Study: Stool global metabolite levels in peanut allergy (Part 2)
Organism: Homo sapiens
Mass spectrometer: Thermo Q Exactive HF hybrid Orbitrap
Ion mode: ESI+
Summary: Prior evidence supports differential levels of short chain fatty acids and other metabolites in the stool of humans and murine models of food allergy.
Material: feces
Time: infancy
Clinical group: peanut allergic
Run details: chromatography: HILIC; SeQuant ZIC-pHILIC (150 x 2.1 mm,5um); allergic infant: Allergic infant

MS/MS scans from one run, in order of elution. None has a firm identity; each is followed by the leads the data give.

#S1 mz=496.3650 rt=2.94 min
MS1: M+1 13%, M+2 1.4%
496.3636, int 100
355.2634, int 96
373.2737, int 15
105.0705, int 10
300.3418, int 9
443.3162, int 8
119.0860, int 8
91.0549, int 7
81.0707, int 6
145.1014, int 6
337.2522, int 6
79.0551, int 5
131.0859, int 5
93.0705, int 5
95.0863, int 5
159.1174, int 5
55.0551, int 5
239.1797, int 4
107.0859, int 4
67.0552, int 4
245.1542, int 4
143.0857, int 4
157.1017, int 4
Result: Ion formula C28H50NO6+; adduct and structure open. Some main peaks are unassigned, so the spectrum may be mixed.

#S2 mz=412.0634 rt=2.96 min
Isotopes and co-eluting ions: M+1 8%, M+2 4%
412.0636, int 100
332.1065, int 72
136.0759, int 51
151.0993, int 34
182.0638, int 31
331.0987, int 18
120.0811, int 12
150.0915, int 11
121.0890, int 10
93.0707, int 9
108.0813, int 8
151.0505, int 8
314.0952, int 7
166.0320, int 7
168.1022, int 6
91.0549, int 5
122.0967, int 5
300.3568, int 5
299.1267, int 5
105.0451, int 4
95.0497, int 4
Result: Assigned ions: 332.1065 C16H18N3O3S+, 182.0638 C9H12NOS+, 136.0759 C8H10NO+, 120.0811 C8H10N+. Likely formula C16H17N3O6S2 ([M+H]+, ion C16H18N3O6S2+). Estimated probability 0.74.

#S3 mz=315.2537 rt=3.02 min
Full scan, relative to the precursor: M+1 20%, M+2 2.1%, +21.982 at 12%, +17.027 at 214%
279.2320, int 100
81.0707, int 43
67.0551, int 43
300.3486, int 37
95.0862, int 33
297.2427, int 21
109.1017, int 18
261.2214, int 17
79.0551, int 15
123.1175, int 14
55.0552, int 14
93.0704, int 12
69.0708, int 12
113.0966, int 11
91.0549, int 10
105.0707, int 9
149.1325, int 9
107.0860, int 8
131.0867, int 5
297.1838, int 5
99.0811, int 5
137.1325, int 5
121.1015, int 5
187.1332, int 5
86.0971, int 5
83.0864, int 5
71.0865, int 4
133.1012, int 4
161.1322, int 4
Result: Fragments: 279.2320 C18H31O2+, 95.0862 C7H11+, 81.0707 C6H9+, 67.0551 C5H7+. Likely formula C18H34O4 ([M+H]+, ion C18H35O4+). Class: Fatty Acyls. Estimated probability 0.90.

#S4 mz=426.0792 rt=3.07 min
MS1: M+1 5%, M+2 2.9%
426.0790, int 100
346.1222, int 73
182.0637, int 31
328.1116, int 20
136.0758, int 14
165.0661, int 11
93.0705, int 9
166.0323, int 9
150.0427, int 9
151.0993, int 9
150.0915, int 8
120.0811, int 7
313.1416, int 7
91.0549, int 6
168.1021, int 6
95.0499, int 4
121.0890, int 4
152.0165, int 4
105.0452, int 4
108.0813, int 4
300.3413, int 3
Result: Best ion formula, uncertain: C17H20N3O6S2+. Estimated probability 0.75.

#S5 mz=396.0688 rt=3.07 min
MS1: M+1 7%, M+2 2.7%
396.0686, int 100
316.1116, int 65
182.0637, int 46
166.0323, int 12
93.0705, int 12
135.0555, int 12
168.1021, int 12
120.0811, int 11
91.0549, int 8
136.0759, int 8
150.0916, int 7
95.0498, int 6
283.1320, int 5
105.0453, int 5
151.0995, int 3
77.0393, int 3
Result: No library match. Ranked ion formulas (unconfirmed): C16H18N3O5S2+ (98% of fragment height). Losses from the precursor: SO3 to 316.1116. Low-mass fragments fit 120.0811 C8H10N+, 93.0705 C7H9+, 91.0549 C7H7+.

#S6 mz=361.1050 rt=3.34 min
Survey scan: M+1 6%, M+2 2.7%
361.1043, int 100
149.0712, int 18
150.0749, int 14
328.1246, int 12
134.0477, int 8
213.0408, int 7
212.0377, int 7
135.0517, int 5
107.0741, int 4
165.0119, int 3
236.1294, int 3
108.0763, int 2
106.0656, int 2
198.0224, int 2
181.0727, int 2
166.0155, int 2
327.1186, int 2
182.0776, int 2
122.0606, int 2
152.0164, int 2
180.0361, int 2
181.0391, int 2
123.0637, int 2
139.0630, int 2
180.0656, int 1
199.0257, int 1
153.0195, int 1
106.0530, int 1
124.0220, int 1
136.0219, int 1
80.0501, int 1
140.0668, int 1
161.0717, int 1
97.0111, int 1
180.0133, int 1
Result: Tentatively Omeprazole sulfide 5-carboxylic acid, COc1ccc2nc(SCc3ncc(C(=O)O)c(OC)c3C)[nH]c2c1 (C17H17N3O4S, [M+H]+). Class: Benzimidazoles. What was isolated is the M+1 isotope of that ion. Estimated probability 0.55.

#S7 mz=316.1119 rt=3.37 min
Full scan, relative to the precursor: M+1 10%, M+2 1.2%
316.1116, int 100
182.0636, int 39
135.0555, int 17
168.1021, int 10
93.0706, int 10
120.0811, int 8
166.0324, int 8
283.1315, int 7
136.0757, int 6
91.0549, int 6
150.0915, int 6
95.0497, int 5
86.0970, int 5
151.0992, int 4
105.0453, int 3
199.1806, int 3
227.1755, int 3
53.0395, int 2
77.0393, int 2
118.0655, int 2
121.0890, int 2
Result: Likely 5-O-Desmethyl Omeprazole Sulfide, COc1c(C)cnc(CSc2nc3ccc(O)cc3[nH]2)c1C (C16H17N3O2S, [M+H]+). Class: Benzimidazoles. Estimated probability 0.74.
Possible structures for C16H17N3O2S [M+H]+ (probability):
5-O-Desmethyl Omeprazole Sulfide, COc1c(C)cnc(CSc2nc3ccc(O)cc3[nH]2)c1C 74%
none of these 26%

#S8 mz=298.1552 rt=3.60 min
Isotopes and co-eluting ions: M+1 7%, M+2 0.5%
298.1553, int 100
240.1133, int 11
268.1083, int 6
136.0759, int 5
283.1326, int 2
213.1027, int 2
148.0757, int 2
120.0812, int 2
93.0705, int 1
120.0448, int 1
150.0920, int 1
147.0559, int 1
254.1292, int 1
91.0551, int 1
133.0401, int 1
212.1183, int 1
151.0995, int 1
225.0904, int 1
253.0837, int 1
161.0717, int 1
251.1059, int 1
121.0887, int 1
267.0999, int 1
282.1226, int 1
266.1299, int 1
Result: Best ion formula, uncertain: C17H20N3O2+. Estimated probability 0.67.
Possible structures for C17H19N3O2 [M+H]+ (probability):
COc1ccc2nc(Cc3ncc(C)c(OC)c3C)[nH]c2c1 7%
C=C1C(C)=C(OC)C(C)=CN1c1nc2ccc(OC)cc2[nH]1 4%
none of these 89%

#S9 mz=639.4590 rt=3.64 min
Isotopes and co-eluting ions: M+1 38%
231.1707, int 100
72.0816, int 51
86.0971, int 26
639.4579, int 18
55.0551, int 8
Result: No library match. Ranked ion formulas (unconfirmed): C35H63N2O8+ (97% of fragment height). Under C35H63N2O8+: fragment formulas: 231.1707 C11H23N2O3+, 86.0971 C5H12N+, 72.0816 C4H10N+, 55.0551 C4H7+.

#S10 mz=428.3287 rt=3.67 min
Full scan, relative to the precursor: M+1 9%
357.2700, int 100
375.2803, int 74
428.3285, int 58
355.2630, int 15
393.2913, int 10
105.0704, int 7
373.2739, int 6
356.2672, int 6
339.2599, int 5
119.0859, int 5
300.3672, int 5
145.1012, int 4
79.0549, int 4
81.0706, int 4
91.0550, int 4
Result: Ion formula C24H44NO5+; adduct and structure open. What was isolated is the M+2 isotope of that ion.

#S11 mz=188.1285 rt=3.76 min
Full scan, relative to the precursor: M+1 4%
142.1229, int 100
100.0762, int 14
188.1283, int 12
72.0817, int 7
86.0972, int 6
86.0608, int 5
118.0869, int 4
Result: [M+H]+ of C9H17NO3; probably 4-methyl-2-(2-oxopropylamino)pentanoic acid, CC(=O)CNC(CC(C)C)C(=O)O or a near isomer. Class: Carboxylic acids and derivatives. Estimated probability 0.74.
Possible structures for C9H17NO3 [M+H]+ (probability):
4-methyl-2-(2-oxopropylamino)pentanoic acid, CC(=O)CNC(CC(C)C)C(=O)O 74%
CC(C)CC(NC(C)C=O)C(=O)O 6%
none of these 20%

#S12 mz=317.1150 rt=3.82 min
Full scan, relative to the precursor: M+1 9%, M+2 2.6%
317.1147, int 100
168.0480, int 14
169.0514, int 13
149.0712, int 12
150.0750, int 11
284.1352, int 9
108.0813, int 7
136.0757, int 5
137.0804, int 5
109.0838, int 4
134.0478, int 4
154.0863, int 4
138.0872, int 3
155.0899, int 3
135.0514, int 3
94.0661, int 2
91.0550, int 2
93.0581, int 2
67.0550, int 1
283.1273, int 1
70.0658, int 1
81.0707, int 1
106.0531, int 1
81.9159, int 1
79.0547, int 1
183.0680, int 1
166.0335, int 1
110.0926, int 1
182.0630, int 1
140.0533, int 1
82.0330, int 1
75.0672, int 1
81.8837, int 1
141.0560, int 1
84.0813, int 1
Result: Best ion formula, uncertain: C11H22N2NaO5S+. Another ion of the same compound would help confirm this. Estimated probability 0.76.

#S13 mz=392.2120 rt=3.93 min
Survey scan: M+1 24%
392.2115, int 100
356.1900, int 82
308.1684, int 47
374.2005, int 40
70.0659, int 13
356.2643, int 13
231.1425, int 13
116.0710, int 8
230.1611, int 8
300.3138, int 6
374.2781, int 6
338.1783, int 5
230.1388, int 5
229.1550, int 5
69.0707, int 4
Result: Ion formula C17H31N2O8+; adduct and structure open. What was isolated is the M+1 isotope of that ion.

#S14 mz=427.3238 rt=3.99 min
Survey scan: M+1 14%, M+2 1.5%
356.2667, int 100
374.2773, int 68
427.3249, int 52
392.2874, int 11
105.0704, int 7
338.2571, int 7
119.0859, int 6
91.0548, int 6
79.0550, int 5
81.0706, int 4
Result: Ion formula C24H44NO5+; adduct and structure open. What was isolated is the M+1 isotope of that ion.

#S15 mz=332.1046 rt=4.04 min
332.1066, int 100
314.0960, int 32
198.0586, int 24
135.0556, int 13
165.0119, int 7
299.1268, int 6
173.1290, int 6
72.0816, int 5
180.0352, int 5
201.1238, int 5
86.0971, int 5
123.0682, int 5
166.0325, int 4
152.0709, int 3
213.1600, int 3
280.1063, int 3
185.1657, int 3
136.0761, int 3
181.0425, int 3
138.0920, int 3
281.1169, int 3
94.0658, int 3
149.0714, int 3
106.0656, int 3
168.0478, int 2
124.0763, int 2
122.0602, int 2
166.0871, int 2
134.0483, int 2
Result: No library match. Formula: undetermined. Low-mass fragments fit 136.0761 C8H10NO+, 86.0971 C5H12N+, 72.0816 C4H10N+. The spectrum may be mixed.

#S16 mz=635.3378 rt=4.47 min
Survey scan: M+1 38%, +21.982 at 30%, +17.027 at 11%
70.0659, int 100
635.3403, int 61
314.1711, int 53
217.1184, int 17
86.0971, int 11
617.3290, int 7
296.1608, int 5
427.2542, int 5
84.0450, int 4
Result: Likely formula C30H46N6O9 ([M+H]+, ion C30H47N6O9+). Estimated probability 0.78.
Possible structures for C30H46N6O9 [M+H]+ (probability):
CC(C)CC(NC(=O)C1CCCN1C(=O)C1CCC(=O)N1)C(=O)N1CCCC1C(=O)N1CCCC1C(=O)NC(C(=O)O)C(C)O (in silico) 12%
none of these 88%
